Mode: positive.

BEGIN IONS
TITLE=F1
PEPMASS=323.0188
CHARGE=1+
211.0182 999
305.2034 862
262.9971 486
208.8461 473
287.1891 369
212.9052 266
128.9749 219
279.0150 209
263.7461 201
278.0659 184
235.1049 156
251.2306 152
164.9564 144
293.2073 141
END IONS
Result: Best ion formula, uncertain: C17H7O7+. Observed at 25 s.

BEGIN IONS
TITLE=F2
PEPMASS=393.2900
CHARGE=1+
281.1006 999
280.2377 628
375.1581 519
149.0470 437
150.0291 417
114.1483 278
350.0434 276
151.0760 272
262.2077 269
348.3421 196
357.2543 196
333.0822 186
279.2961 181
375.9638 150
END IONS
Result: Low-mass fragments fit 151.0760 C9H11O2+, 150.0291 C6H4N3O2+. Observed at 101 s.

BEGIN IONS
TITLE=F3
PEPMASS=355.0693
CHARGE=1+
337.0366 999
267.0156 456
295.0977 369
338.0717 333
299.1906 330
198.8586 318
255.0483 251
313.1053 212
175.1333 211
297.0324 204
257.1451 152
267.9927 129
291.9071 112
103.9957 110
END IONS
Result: Reads as siloxane background ion. A better scan would help confirm this. Observed at 103 s.

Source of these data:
Source: Homo sapiens
Instrument: LTQ Orbitrap Velos
Preparation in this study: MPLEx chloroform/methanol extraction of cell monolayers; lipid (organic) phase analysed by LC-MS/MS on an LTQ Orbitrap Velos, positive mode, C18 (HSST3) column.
Sample metadata: method: lipidomics LC-MS/MS, positive mode, C18 column, LTQ Orbitrap Velos; strain: Calu-3; time: 24 h; material: cultured lung cells, lipid extract; extract: MPLEx chloroform/methanol, organic phase (lipids); treatment: pandemic H1N1 influenza virus (Cal04)
Data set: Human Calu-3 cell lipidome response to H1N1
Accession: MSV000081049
